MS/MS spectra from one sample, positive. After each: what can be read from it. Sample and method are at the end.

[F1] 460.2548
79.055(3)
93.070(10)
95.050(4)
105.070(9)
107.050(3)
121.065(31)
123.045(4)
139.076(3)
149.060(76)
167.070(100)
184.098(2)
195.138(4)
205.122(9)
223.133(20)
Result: Best ion formula, uncertain: C22H38NO9+. This scan alone may not settle the call. Retention time: 4.4 min.
Annotated peaks: m/z 223.133 C13H19O3+; m/z 205.122 C13H17O2+; m/z 195.138 C12H19O2+; m/z 167.070 C9H11O3+; m/z 149.060 C9H9O2+; m/z 123.045 C7H7O2+; m/z 121.065 C8H9O+; m/z 105.070 C8H9+; m/z 93.070 C7H9+

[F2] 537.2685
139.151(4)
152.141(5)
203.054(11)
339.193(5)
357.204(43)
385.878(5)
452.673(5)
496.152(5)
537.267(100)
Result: Best ion formula, uncertain: C26H42NaO10+. Retention time: 5.4 min.
Annotated peaks: m/z 537.267 precursor; m/z 357.204 C20H30NaO4+; m/z 339.193 C20H28NaO3+; m/z 203.054 C6H12NaO6+
Possible structures for C26H42O10 [M+Na]+ (probability): CC(COC1OC(CO)C(O)C(O)C1O)C1CC2C3(C)CC4(O)OC(C5C3CCC5(C)O)C2(O)C14C (0.11); CC1(OC2OC(CO)C(O)C(O)C2O)CC23CC1CC=C2C(C)(O)C1CC(O)C(C)(C)C1(O)C(O)C3 (0.06); other (0.83)

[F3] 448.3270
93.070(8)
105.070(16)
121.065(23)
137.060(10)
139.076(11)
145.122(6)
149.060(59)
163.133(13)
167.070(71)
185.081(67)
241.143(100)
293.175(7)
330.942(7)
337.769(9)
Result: Ranked ion formulas (unconfirmed): C23H46NO7+ 0.88. If C23H46NO7+: peaks explained: 241.143 C13H21O4+, 185.081 C9H13O4+, 167.070 C9H11O3+, 163.133 C8H19O3+, 149.060 C9H9O2+, 145.122 C8H17O2+, 139.076 C8H11O2+, 137.060 C8H9O2+, 121.065 C8H9O+, 105.070 C8H9+, 93.070 C7H9+. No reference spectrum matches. Retention time: 7.1 min.

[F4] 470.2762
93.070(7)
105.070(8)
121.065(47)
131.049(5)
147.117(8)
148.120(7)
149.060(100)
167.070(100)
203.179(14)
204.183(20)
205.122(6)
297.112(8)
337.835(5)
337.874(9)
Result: Ion C24H40NO8+, likely [M+NH4]+ of C24H36O8; structure open. Retention time: 5.6 min.
Annotated peaks: m/z 205.122 C13H17O2+; m/z 203.179 C15H23+; m/z 167.070 C9H11O3+; m/z 149.060 C9H9O2+; m/z 147.117 C11H15+; m/z 131.049 C9H7O+; m/z 121.065 C8H9O+; m/z 105.070 C8H9+; m/z 93.070 C7H9+

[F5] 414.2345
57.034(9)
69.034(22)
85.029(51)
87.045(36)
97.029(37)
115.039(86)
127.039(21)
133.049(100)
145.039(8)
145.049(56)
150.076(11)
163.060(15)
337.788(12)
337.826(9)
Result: [M+NH4]+ of C17H32O10; a weak lead is hexyl 6-O-pentopyranosylhexopyranoside, CCCCCCOC1OC(COC2OCC(O)C(O)C2O)C(O)C(O)C1O or something close to it. Class: Fatty Acyls. Retention time: 4.6 min.
Annotated peaks: m/z 163.060 C6H11O5+; m/z 150.076 C5H12NO4+; m/z 145.049 C6H9O4+; m/z 133.049 C5H9O4+; m/z 127.039 C6H7O3+; m/z 115.039 C5H7O3+; m/z 97.029 C5H5O2+; m/z 87.045 C4H7O2+; m/z 85.029 C4H5O2+; m/z 69.034 C4H5O+; m/z 57.034 C3H5O+
Possible structures for C17H32O10 [M+NH4]+ (probability): hexyl 6-O-pentopyranosylhexopyranoside, CCCCCCOC1OC(COC2OCC(O)C(O)C2O)C(O)C(O)C1O (0.58); 1-Hexanol arabinosylglucoside, CCCCCCOC1OC(COC2OC(CO)C(O)C2O)C(O)C(O)C1O (0.03); other (0.39)

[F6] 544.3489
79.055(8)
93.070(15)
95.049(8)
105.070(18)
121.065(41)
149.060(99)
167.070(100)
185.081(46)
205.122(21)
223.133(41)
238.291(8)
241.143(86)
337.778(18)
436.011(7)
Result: Small ions: 121.065 C8H9O+, 105.070 C8H9+, 95.049 C6H7O+, 93.070 C7H9+. No confident formula. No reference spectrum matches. Retention time: 6.4 min.

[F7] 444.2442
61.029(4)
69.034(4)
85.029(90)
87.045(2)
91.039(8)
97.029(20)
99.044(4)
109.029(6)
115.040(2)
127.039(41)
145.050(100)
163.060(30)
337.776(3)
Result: [M+NH4]+ of C18H34O11; a weak lead is CCCCCCOC1OC(COC2OC(CO)C(O)C(O)C2O)C(O)C(O)C1O or something close to it. Class: Fatty Acyls. Retention time: 4.3 min.
Annotated peaks: m/z 163.060 C6H11O5+; m/z 145.050 C6H9O4+; m/z 127.039 C6H7O3+; m/z 109.029 C6H5O2+; m/z 97.029 C5H5O2+; m/z 91.039 C3H7O3+; m/z 85.029 C4H5O2+
Possible structures for C18H34O11 [M+NH4]+ (probability): CCCCCCOC1OC(CO)C(OC2OC(CO)C(O)C(O)C2O)C(O)C1O (0.25); CCCCCCOC1OC(COC2OC(CO)C(O)C(O)C2O)C(O)C(O)C1O (0.04); other (0.71)

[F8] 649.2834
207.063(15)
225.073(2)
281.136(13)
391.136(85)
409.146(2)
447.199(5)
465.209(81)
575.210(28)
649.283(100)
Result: Ion C31H46NaO13+, likely [M+Na]+ of C31H46O13; structure open. Class: Carboxylic acids and derivatives. Retention time: 4.4 min.
Annotated peaks: m/z 649.283 precursor; m/z 575.210 C27H36NaO12+ (loss of C4H10O); m/z 465.209 C22H34NaO9+; m/z 447.199 C22H32NaO8+; m/z 391.136 C18H24NaO8+; m/z 281.136 C13H22NaO5+; m/z 207.063 C9H12NaO4+

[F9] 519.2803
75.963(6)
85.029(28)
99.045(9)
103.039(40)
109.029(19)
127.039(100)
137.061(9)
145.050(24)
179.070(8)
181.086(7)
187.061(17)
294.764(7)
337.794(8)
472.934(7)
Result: Best ion formula, uncertain: C25H43O11+. Retention time: 4.4 min.
Annotated peaks: m/z 187.061 C8H11O5+; m/z 181.086 C10H13O3+; m/z 179.070 C10H11O3+; m/z 145.050 C6H9O4+; m/z 137.061 C8H9O2+; m/z 127.039 C6H7O3+; m/z 109.029 C6H5O2+; m/z 103.039 C4H7O3+; m/z 99.045 C5H7O2+; m/z 85.029 C4H5O2+

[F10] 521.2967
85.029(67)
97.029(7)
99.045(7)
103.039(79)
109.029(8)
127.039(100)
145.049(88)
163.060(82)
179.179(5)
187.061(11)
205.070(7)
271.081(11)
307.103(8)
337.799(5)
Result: Ion C25H45O11+, likely [M+H]+ of C25H44O11; structure open. Retention time: 5.0 min.
Annotated peaks: m/z 307.103 C12H19O9+; m/z 271.081 C12H15O7+; m/z 205.070 C8H13O6+; m/z 187.061 C8H11O5+; m/z 179.179 C13H23+; m/z 163.060 C6H11O5+; m/z 145.049 C6H9O4+; m/z 127.039 C6H7O3+; m/z 109.029 C6H5O2+; m/z 103.039 C4H7O3+; m/z 99.045 C5H7O2+; m/z 97.029 C5H5O2+; m/z 85.029 C4H5O2+

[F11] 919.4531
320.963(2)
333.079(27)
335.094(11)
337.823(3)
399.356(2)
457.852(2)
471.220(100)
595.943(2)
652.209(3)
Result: Ion C42H72NaO20+, likely [2M+Na]+ of C21H36O10; structure open. Another ion of the same compound would help confirm this. Retention time: 5.3 min.
Annotated peaks: m/z 471.220 C21H36NaO10+; m/z 335.094 C11H20NaO10+; m/z 333.079 C11H18NaO10+

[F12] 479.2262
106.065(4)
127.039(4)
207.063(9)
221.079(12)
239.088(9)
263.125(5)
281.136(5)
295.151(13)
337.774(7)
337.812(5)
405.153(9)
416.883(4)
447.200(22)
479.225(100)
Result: Ion C23H36NaO9+, likely [M+Na]+ of C23H36O9; structure open. Retention time: 4.9 min.
Annotated peaks: m/z 479.225 precursor; m/z 447.200 C22H32NaO8+ (loss of CH4O); m/z 405.153 C19H26NaO8+ (loss of C4H10O); m/z 295.151 C14H24NaO5+; m/z 281.136 C13H22NaO5+; m/z 263.125 C13H20NaO4+; m/z 221.079 C10H14NaO4+; m/z 207.063 C9H12NaO4+; m/z 127.039 C6H7O3+

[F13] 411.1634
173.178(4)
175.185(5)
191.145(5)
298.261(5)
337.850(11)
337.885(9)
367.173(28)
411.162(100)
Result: The ion is C18H28NaO9+. Another ion of the same compound would help confirm this. Retention time: 6.0 min.

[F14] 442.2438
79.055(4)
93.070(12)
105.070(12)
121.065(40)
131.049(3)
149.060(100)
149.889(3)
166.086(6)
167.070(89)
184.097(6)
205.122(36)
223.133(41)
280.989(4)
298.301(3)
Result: Best ion formula, uncertain: C22H36NO8+. Retention time: 4.4 min.
Annotated peaks: m/z 223.133 C13H19O3+; m/z 205.122 C13H17O2+; m/z 184.097 C9H14NO3+; m/z 167.070 C9H11O3+; m/z 166.086 C9H12NO2+; m/z 149.060 C9H9O2+; m/z 121.065 C8H9O+; m/z 105.070 C8H9+; m/z 93.070 C7H9+

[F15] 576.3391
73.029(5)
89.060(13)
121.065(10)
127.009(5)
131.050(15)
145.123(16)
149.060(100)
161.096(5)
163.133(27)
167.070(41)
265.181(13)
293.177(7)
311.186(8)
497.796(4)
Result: Small ions: 163.133 C8H19O3+, 145.123 C8H17O2+, 121.065 C8H9O+, 89.060 C4H9O2+, 73.029 C3H5O2+. No confident formula. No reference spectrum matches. Retention time: 4.7 min.

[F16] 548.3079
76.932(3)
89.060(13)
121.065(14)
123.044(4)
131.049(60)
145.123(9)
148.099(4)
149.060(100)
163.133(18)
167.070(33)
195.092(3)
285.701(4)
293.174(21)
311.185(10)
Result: Ion C26H46NO11+, likely [M+NH4]+ of C26H42O11; structure open. This scan alone may not settle the call. Retention time: 4.8 min.
Annotated peaks: m/z 311.185 C17H27O5+; m/z 293.174 C17H25O4+; m/z 167.070 C9H11O3+; m/z 163.133 C8H19O3+; m/z 149.060 C9H9O2+; m/z 145.123 C8H17O2+; m/z 131.049 C9H7O+; m/z 121.065 C8H9O+; m/z 89.060 C4H9O2+

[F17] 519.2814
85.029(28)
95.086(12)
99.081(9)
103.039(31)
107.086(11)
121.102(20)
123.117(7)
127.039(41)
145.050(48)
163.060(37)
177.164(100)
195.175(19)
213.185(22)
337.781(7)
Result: Ion C25H43O11+, likely [M+H]+ of C25H42O11; structure open. Retention time: 5.2 min.
Annotated peaks: m/z 213.185 C13H25O2+; m/z 195.175 C13H23O+; m/z 177.164 C13H21+; m/z 163.060 C6H11O5+; m/z 145.050 C6H9O4+; m/z 127.039 C6H7O3+; m/z 123.117 C9H15+; m/z 121.102 C9H13+; m/z 107.086 C8H11+; m/z 103.039 C4H7O3+; m/z 99.081 C6H11O+; m/z 95.086 C7H11+; m/z 85.029 C4H5O2+

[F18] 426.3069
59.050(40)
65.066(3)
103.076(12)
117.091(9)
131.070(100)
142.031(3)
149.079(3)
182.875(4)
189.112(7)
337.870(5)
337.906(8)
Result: Best ion formula, uncertain: C20H44NO8+. Retention time: 5.8 min.
Annotated peaks: m/z 189.112 C9H17O4+; m/z 131.070 C6H11O3+; m/z 117.091 C6H13O2+; m/z 103.076 C5H11O2+; m/z 59.050 C3H7O+

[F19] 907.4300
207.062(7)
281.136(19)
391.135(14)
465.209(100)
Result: Best ion formula, uncertain: C44H68NaO18+. Retention time: 4.4 min.
Annotated peaks: m/z 465.209 C22H34NaO9+; m/z 391.135 C18H24NaO8+; m/z 281.136 C13H22NaO5+; m/z 207.062 C9H12NaO4+

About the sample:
Source: Aucuba japonica
MS platform: Orbitrap Fusion
Study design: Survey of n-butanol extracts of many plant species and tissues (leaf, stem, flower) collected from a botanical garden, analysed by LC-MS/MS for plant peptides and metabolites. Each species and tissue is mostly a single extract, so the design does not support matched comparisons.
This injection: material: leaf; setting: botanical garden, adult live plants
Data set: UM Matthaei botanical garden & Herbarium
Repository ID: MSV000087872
